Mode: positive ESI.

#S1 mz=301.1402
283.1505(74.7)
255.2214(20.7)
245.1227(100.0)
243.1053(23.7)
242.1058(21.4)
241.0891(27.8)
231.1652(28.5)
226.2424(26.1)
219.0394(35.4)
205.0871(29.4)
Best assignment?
Ion formula probably C16H22NaO4+. A better scan would help confirm this. RT = 29.2 min

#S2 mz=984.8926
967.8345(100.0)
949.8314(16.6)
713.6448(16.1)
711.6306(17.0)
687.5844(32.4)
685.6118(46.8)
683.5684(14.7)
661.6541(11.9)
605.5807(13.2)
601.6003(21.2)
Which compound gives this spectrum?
The ion is C63H118NO6+. RT = 28.9 min

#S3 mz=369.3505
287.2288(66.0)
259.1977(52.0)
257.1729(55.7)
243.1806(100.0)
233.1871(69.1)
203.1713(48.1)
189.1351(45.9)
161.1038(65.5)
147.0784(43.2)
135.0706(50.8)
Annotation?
The ion is C27H45+. A better scan would help confirm this. Much of the strong signal is not assigned to this ion. RT = 28.9 min

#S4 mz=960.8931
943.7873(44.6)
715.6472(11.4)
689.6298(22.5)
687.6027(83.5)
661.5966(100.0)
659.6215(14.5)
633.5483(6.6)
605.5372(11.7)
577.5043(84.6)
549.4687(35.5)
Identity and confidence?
The ion is C61H118NO6+. A better scan would help confirm this. RT = 29.2 min

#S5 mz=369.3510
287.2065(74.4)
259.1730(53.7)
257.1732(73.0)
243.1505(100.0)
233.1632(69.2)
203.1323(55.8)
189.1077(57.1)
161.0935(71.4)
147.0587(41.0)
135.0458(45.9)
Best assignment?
The ion is C27H45+. A better scan would help confirm this. Much of the strong signal is not assigned to this ion. RT = 29.1 min

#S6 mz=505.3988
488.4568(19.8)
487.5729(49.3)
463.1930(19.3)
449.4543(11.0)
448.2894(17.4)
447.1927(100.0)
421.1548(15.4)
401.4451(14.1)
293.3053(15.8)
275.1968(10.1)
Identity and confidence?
Ion formula probably C30H53N2O4+. A better scan would help confirm this. Much of the strong signal is not assigned to this ion. RT = 29.0 min

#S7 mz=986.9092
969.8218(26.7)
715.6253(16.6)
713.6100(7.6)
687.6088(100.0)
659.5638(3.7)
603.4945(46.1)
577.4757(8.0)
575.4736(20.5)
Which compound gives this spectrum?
Ion formula probably C63H120NO6+. Much of the strong signal is not assigned to this ion. RT = 29.1 min

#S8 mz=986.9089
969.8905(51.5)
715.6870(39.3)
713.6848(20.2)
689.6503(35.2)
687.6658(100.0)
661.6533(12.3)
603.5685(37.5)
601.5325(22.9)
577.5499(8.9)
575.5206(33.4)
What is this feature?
Ion formula probably C63H120NO6+. RT = 29.3 min

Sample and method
Sample origin: Homo sapiens
Mass spectrometer: LTQ Orbitrap Velos
Method: positive ion mode lipidomics, LC-MS/MS
Strain: Huh7 cell line
Material: cultured cells (lipid extract)
Treatment: Zika virus infection
Time: 24 h post infection
Title: A global lipid map defines a network essential for Zika virus replication
